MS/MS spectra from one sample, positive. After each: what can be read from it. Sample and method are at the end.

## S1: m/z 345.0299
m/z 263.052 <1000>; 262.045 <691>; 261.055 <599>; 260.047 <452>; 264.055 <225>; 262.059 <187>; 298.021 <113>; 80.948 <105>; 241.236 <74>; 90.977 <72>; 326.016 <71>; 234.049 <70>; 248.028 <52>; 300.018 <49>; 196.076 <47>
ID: Not annotated. tR 4.2 min.

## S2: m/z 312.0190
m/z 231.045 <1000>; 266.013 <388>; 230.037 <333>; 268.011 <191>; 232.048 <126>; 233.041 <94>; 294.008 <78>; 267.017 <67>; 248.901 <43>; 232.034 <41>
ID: Losses from the precursor: CH2O2 to 266.013. Likely 4`-Hydroxy Diclofenac, O=C(O)Cc1ccccc1Nc1c(Cl)cc(O)cc1Cl (C14H11Cl2NO3, [M+H]+). Likely class: Benzene and substituted derivatives. Estimated probability 0.72. tR 4.2 min.
Structure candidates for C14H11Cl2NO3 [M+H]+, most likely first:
4`-Hydroxy Diclofenac, O=C(O)Cc1ccccc1Nc1c(Cl)cc(O)cc1Cl: 0.72
5-Hydroxy Diclofenac, O=C(O)Cc1cc(O)ccc1Nc1c(Cl)cccc1Cl: 0.09
3'-hydroxydiclofenac, O=C(O)Cc1ccccc1Nc1c(Cl)ccc(O)c1Cl: 0.07
something else: 0.12

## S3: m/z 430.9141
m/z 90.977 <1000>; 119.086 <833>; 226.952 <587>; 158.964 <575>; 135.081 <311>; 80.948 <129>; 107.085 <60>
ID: Likely salt cluster ion: C6H6O12Na7+. Estimated probability 0.84. tR 6.7 min.
